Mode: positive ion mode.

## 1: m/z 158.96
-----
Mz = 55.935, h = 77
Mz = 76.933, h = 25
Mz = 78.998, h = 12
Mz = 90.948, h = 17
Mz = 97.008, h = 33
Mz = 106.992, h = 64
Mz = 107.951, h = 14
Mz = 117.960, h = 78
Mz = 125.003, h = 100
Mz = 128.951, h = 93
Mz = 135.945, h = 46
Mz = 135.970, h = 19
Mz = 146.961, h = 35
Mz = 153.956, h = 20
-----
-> Probably not a sample metabolite as such: calcium adduct ion, CaC4H2NO2Na+. tR 287 s.

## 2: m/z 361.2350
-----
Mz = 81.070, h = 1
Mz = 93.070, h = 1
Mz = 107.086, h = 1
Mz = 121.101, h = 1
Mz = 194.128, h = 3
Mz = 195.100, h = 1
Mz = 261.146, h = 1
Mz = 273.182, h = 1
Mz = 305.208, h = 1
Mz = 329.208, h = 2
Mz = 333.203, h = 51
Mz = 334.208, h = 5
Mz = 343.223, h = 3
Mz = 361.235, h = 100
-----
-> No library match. No formula scored well. tR 288 s.

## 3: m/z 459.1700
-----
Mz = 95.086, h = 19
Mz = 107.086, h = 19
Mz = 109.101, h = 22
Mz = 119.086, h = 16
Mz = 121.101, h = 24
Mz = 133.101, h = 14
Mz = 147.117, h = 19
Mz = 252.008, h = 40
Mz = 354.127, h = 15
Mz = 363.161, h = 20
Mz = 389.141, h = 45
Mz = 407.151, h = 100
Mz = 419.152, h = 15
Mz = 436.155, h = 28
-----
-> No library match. No formula scored well. Small ions: 119.086 C9H11+, 109.101 C8H13+, 107.086 C8H11+, 95.086 C7H11+. tR 289 s.

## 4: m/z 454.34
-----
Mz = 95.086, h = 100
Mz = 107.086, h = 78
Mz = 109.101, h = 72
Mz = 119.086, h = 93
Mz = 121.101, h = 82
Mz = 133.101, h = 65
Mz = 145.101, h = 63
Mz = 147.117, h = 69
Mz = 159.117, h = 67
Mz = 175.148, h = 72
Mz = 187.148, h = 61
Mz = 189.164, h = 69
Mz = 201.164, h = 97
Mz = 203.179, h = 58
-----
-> C30H45O3+; most likely C30H46O4 as [M+H-H2O]+. No structure assigned. The selected precursor is its M+1 isotope peak. tR 290 s.

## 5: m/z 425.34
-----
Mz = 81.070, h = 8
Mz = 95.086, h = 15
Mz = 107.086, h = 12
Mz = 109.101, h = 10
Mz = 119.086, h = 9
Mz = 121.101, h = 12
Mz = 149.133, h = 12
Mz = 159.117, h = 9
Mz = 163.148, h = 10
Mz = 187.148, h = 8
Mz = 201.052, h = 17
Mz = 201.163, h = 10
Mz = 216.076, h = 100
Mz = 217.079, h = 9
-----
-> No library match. No formula scored well. Small ions: 163.148 C12H19+, 149.133 C11H17+, 119.086 C9H11+, 109.101 C8H13+, 107.086 C8H11+, 95.086 C7H11+, 81.070 C6H9+. tR 290 s.

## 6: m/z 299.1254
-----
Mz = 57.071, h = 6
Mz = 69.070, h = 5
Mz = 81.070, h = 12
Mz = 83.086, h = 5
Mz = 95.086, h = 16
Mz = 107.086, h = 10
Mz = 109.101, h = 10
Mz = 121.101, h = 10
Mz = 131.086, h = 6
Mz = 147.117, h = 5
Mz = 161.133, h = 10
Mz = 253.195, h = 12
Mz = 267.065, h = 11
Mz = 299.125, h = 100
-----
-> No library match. No formula scored well. Small ions: 161.133 C12H17+, 131.086 C10H11+, 109.101 C8H13+, 107.086 C8H11+, 95.086 C7H11+, 83.086 C6H11+, 81.070 C6H9+, 69.070 C5H9+, 57.071 C4H9+. tR 291 s.

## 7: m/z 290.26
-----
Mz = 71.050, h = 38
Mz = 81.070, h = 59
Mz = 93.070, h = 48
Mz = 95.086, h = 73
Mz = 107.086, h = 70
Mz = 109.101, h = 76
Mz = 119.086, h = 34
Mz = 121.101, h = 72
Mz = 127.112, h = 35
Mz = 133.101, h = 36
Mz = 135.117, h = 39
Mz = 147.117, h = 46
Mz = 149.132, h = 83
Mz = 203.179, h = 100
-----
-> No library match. No formula scored well. Small ions: 149.132 C11H17+, 119.086 C9H11+, 109.101 C8H13+, 107.086 C8H11+, 95.086 C7H11+, 93.070 C7H9+, 81.070 C6H9+, 71.050 C4H7O+. tR 291 s.

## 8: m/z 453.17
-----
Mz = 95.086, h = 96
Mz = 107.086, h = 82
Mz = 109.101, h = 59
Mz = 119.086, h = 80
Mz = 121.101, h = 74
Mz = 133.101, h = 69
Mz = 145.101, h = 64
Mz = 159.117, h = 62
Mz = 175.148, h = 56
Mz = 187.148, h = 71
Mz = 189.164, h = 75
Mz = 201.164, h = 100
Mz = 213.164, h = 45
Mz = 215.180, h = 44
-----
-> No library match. No formula scored well. Small ions: 119.086 C9H11+, 109.101 C8H13+, 107.086 C8H11+, 95.086 C7H11+. tR 292 s.

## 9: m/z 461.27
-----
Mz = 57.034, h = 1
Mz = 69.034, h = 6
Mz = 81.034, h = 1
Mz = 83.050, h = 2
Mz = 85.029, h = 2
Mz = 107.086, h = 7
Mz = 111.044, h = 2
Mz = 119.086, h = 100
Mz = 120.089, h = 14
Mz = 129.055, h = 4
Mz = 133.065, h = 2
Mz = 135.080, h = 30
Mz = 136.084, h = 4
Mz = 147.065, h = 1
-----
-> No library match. No formula scored well. Small ions: 135.080 C9H11O+, 119.086 C9H11+, 107.086 C8H11+, 69.034 C4H5O+. tR 293 s.

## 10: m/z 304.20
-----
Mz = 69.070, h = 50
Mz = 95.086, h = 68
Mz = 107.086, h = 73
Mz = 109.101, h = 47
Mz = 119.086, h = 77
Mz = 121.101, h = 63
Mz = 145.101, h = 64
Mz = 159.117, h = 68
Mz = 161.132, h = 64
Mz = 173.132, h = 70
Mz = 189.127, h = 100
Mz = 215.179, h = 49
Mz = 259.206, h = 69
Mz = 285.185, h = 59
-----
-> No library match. No formula scored well. Small ions: 173.132 C13H17+, 161.132 C12H17+, 119.086 C9H11+, 109.101 C8H13+, 107.086 C8H11+, 95.086 C7H11+, 69.070 C5H9+. tR 294 s.

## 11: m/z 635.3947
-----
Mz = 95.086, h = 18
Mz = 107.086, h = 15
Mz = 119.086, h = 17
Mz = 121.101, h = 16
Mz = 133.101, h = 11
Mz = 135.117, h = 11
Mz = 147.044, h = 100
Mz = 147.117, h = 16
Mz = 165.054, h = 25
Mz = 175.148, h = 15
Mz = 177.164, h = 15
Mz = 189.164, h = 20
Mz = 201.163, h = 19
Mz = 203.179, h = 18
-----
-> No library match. No formula scored well. Small ions: 119.086 C9H11+, 107.086 C8H11+, 95.086 C7H11+. tR 294 s.

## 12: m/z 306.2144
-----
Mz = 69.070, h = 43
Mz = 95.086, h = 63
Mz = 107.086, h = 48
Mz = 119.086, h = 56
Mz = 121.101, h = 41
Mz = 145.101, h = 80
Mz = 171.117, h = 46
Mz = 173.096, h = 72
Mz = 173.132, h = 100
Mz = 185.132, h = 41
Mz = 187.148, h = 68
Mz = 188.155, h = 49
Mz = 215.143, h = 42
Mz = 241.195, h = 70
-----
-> The ion is C19H29O3+. The selected precursor is its M+1 isotope peak. tR 295 s.

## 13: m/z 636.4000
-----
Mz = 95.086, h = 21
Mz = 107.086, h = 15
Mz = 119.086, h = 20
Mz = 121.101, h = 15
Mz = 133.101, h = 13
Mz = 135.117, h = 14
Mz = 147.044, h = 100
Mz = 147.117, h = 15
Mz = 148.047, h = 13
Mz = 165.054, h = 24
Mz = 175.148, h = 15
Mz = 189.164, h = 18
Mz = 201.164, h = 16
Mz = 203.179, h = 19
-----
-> C39H55O7+; most likely C39H54O7 as [M+H]+. No structure assigned. The selected precursor is its M+1 isotope peak. tR 295 s.

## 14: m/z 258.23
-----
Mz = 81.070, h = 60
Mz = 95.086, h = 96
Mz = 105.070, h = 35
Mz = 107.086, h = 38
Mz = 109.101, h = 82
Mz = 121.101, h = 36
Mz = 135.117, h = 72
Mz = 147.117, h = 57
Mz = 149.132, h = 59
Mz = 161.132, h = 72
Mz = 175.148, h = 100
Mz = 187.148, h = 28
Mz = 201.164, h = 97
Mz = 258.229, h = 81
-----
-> The ion is C19H29+. The selected precursor is its M+1 isotope peak. tR 296 s.

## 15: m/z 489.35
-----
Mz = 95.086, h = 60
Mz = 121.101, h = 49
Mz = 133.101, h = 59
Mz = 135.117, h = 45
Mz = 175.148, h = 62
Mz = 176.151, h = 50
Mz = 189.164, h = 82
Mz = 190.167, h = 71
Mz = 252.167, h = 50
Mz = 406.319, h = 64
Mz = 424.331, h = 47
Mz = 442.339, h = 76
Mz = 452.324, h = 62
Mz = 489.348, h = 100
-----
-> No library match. No formula scored well. Small ions: 95.086 C7H11+. tR 297 s.

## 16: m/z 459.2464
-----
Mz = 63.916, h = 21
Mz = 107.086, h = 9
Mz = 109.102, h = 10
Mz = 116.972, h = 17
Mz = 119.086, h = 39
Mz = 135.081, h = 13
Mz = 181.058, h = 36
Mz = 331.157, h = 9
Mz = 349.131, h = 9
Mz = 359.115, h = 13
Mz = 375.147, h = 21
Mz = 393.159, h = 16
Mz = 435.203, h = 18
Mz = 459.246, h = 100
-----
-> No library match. No formula scored well. Small ions: 135.081 C9H11O+, 119.086 C9H11+, 107.086 C8H11+. tR 298 s.

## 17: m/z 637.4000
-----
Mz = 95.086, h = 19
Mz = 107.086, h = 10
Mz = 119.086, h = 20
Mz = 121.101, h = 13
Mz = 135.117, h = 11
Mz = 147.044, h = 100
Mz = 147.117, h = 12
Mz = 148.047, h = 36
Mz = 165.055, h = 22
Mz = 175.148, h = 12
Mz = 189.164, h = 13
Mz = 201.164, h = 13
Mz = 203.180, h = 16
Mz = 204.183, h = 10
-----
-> Best ion formula, uncertain: C39H55O7+. The selected precursor is its M+2 isotope peak. tR 299 s.

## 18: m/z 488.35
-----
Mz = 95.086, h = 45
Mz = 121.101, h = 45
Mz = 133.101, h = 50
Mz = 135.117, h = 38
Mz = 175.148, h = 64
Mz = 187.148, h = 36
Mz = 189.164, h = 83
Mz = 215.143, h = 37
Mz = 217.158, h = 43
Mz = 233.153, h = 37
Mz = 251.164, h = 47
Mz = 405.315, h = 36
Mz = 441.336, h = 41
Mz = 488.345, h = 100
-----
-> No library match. No formula scored well. Small ions: 95.086 C7H11+. tR 299 s.

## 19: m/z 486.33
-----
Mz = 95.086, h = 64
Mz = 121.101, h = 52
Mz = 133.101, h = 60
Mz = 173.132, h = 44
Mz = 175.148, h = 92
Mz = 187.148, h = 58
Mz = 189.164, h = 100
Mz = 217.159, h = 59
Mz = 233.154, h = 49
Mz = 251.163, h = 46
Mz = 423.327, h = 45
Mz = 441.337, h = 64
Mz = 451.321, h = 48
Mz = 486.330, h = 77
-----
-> Best ion formula, uncertain: C30H45O5+. The selected precursor is its M+1 isotope peak. tR 300 s.

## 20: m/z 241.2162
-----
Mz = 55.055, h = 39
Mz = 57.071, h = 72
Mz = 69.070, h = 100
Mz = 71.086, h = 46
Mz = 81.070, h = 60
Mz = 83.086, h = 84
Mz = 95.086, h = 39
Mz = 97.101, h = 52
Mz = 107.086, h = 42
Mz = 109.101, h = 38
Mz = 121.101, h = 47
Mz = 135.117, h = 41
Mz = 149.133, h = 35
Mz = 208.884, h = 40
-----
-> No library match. No formula scored well. Small ions: 109.101 C8H13+, 97.101 C7H13+, 95.086 C7H11+, 83.086 C6H11+, 81.070 C6H9+, 69.070 C5H9+. tR 301 s.

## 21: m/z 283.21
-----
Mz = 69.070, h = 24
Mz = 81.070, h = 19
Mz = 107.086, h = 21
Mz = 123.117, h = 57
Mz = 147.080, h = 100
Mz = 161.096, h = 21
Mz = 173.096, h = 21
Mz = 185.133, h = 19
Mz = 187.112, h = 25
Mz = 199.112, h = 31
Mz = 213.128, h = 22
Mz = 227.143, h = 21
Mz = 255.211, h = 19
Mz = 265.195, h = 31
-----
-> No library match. No formula scored well. Small ions: 107.086 C8H11+, 81.070 C6H9+, 69.070 C5H9+. tR 304 s.

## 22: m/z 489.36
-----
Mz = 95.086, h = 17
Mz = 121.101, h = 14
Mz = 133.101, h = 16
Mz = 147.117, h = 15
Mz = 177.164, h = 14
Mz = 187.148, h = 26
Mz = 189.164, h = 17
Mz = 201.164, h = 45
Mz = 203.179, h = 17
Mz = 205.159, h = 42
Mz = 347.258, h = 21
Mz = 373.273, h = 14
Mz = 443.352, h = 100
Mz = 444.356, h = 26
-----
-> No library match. No formula scored well. Small ions: 95.086 C7H11+. tR 305 s.

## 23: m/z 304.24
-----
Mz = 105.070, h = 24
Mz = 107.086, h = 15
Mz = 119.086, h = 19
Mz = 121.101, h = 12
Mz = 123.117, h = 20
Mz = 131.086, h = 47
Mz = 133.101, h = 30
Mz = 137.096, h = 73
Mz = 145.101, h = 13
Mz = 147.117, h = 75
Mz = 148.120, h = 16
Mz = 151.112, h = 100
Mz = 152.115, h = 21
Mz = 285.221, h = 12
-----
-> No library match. No formula scored well. Small ions: 151.112 C10H15O+, 137.096 C9H13O+, 131.086 C10H11+, 119.086 C9H11+, 107.086 C8H11+, 105.070 C8H9+. tR 305 s.

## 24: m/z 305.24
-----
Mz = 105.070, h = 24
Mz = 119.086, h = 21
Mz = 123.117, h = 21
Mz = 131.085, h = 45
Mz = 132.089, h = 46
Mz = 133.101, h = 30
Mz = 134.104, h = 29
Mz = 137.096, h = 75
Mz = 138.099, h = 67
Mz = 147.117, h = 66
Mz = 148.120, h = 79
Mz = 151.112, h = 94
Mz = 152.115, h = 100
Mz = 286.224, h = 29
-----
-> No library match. No formula scored well. Small ions: 105.070 C8H9+. tR 306 s.

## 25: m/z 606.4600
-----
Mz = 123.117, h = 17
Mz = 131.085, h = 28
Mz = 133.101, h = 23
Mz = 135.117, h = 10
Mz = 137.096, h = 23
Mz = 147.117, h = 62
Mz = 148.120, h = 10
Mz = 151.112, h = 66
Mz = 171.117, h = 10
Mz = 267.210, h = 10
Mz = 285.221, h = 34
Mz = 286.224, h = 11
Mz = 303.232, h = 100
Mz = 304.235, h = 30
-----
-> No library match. No formula scored well. Small ions: 171.117 C13H15+, 151.112 C10H15O+, 137.096 C9H13O+, 131.085 C10H11+. tR 307 s.

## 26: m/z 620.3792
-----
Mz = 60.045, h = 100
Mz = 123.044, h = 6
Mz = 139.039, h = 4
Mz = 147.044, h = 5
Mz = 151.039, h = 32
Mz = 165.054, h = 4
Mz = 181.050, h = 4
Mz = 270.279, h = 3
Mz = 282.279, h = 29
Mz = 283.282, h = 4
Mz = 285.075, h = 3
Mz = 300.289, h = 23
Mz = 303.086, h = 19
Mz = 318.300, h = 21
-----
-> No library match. No formula scored well. Small ions: 123.044 C7H7O2+, 60.045 C2H6NO+. tR 310 s.

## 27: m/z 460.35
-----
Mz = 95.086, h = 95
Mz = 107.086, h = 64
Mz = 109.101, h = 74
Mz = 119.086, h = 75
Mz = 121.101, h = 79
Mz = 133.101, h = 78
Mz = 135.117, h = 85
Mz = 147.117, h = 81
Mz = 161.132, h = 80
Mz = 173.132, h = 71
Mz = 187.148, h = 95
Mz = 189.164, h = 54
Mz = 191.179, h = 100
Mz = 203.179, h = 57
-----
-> C29H47O4+; most likely C29H46O4 as [M+H]+. No structure assigned. The selected precursor is its M+1 isotope peak. tR 312 s.

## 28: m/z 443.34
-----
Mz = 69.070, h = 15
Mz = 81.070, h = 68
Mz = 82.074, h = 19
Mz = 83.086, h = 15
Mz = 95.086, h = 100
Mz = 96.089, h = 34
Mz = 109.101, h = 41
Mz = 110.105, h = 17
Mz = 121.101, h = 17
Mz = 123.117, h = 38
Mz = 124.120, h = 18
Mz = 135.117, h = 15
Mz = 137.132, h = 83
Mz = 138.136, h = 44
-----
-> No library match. No formula scored well. Small ions: 137.132 C10H17+, 109.101 C8H13+, 95.086 C7H11+, 83.086 C6H11+, 81.070 C6H9+, 69.070 C5H9+. tR 312 s.

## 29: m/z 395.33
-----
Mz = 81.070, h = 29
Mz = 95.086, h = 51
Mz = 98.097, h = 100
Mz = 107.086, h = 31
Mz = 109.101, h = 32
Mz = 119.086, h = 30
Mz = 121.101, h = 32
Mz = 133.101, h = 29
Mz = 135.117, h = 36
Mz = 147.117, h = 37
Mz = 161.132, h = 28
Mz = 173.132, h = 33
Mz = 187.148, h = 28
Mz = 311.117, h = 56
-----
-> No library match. No formula scored well. Small ions: 173.132 C13H17+, 161.132 C12H17+, 119.086 C9H11+, 109.101 C8H13+, 107.086 C8H11+, 98.097 C6H12N+, 95.086 C7H11+, 81.070 C6H9+. tR 312 s.

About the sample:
Organism: Euphorbiaceae
Acquired on: Q-Exactive Plus
Preparation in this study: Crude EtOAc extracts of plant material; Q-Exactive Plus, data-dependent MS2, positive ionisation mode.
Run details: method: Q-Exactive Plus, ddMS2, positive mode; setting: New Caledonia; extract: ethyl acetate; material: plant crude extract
Project: New Caledonian Euphorbiaceae part1
Tags: euphorbiaceae, new-caledonia
MassIVE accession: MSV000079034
